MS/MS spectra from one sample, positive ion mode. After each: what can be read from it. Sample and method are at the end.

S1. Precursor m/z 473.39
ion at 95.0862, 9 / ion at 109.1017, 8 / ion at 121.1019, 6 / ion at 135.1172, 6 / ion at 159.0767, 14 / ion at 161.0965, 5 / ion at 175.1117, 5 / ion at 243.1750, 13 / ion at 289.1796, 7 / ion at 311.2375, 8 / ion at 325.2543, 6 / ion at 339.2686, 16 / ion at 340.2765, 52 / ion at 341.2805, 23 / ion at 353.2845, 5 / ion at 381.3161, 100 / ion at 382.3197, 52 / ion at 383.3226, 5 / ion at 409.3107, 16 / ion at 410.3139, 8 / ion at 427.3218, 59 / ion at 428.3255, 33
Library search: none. No formula scored well. Fragments with one fitting formula: 159.0767 C6H11N2O3+, 109.1017 C8H13+, 95.0862 C7H11+. Eluted at 442 s.

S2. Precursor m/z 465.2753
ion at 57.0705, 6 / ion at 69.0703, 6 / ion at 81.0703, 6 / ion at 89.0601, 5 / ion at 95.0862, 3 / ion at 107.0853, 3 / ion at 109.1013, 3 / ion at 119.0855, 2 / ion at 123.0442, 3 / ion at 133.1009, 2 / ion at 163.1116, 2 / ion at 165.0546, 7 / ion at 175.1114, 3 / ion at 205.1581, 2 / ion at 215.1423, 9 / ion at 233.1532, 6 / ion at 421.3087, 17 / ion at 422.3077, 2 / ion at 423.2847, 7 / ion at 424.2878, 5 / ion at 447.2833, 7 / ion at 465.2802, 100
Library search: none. No formula scored well. Fragments with one fitting formula: 123.0442 C7H7O2+, 119.0855 C9H11+, 109.1013 C8H13+, 107.0853 C8H11+, 95.0862 C7H11+, 89.0601 C4H9O2+, 81.0703 C6H9+, 69.0703 C5H9+, 57.0705 C4H9+. Possible markers: 89.0601 (polyethylene glycol unit). Eluted at 443 s.

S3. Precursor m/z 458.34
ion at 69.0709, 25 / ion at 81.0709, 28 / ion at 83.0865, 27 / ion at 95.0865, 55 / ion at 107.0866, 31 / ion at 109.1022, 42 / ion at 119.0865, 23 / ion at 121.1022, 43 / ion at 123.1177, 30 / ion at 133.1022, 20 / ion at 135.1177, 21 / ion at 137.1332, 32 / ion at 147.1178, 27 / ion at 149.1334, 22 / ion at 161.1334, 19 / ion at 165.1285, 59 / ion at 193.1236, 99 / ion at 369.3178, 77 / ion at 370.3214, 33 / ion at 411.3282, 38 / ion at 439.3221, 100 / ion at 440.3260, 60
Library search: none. No formula scored well. Fragments with one fitting formula: 161.1334 C12H17+, 149.1334 C11H17+, 137.1332 C10H17+, 119.0865 C9H11+. Eluted at 451 s.

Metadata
Species: Euphorbiaceae
Instrument: Q-Exactive Plus
Preparation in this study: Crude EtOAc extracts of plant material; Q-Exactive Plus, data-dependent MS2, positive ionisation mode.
Setting: New Caledonia
Method: Q-Exactive Plus, ddMS2, positive mode
Material: plant crude extract
Extract: ethyl acetate
Data set: New Caledonian Euphorbiaceae part1
